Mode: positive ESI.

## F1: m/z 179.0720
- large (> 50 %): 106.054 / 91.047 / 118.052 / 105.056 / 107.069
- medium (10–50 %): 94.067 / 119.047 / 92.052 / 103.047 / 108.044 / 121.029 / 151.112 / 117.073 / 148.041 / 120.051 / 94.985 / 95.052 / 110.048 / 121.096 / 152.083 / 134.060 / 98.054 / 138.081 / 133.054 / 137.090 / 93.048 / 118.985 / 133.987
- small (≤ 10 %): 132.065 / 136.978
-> By mass alone: 107.069 C4H11O3+. Observed at 559 s.

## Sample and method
Sample origin: Niallia circulans
Mass spectrometer: micrOTOF-Q II
Preparation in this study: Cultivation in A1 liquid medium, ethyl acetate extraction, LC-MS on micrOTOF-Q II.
Sample metadata: extract: ethyl acetate; material: culture extract; medium: A1 liquid medium
Title: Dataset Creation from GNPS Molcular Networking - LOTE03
Tags: Marine, Bacteria
